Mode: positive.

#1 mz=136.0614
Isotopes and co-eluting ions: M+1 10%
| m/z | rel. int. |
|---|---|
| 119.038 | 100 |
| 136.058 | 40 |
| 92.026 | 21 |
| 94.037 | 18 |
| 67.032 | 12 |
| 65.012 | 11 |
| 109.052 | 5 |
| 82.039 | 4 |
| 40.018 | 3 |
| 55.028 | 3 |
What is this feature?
Tentative composition C5H6N5+. This spectrum alone may not be enough to confirm it. Retention time: 2.8 min.

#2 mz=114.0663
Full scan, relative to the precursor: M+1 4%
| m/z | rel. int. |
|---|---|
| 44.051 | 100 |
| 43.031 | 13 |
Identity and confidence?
Composition C4H8N3O+; not identified further. Possibly formed in the source. Much of the strong signal is not assigned to this ion. Retention time: 2.8 min.

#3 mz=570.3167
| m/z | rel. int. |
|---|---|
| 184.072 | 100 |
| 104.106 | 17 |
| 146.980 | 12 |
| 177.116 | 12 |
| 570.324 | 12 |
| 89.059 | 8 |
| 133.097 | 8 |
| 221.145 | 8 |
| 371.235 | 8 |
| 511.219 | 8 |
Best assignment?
Tentative composition C29H49NO8P+. Retention time: 2.7 min.
Peak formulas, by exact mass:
- 104.106 C5H14NO+
- 184.072 C5H15NO4P+
- 570.324 C29H49NO8P+ (precursor)

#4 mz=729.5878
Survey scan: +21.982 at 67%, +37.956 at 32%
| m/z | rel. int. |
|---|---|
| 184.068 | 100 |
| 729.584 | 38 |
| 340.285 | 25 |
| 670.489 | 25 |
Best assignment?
Tentative composition C41H82N2O6P+. Retention time: 2.7 min.

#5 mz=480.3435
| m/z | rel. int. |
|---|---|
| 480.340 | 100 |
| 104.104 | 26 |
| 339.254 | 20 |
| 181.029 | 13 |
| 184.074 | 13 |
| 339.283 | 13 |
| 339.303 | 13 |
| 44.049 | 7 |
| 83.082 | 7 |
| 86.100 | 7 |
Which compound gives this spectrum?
Tentative composition C24H51NO6P+. Retention time: 2.8 min.

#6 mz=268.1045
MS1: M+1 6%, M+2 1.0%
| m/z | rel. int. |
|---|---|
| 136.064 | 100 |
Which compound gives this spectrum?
Composition C10H14N5O4+; not identified further. A better scan would help confirm this. Retention time: 2.7 min.
Candidates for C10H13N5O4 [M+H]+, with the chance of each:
- 2-(hydroxymethyl)-5-(2-imino-1H-purin-9-yl)oxolane-3,4-diol, N=c1nc2c(c[nH]1)ncn2C1OC(CO)C(O)C1O: 8%
- Adenosine, Nc1ncnc2c1ncn2C1OC(CO)C(O)C1O: 5%
- other: 87%

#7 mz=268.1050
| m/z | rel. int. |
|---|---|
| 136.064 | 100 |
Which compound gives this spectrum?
Composition C10H14N5O4+; not identified further. A better scan would help confirm this. Retention time: 2.8 min.
Candidates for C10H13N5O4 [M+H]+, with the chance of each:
- 2-(hydroxymethyl)-5-(2-imino-1H-purin-9-yl)oxolane-3,4-diol, N=c1nc2c(c[nH]1)ncn2C1OC(CO)C(O)C1O: 8%
- Adenosine, Nc1ncnc2c1ncn2C1OC(CO)C(O)C1O: 5%
- other: 87%

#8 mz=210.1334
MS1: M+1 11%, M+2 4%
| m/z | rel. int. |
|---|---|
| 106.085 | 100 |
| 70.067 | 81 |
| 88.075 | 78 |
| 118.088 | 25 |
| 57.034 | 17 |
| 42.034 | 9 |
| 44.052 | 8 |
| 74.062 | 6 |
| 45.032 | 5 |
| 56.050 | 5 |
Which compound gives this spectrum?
Likely bis-tris, OCCN(CCO)C(CO)(CO)CO (C8H19NO5, [M+H]+). Likely class: Organonitrogen compounds. Retention time: 2.8 min.
Candidates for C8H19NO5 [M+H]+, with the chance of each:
- bis-tris, OCCN(CCO)C(CO)(CO)CO: 76%
- other: 24%
Peak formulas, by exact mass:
- 42.034 C2H4N+
- 45.032 C2H5O+
- 56.050 C3H6N+
- 57.034 C3H5O+
- 88.075 C4H10NO+
- 106.085 C4H12NO2+

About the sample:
Sample origin: Homo sapiens
Acquired on: ABI Sciex 6600 TripleTOF
Strain: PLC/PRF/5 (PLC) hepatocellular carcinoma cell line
Genotype: circLARP2 knockout
Material: Cultured cells
This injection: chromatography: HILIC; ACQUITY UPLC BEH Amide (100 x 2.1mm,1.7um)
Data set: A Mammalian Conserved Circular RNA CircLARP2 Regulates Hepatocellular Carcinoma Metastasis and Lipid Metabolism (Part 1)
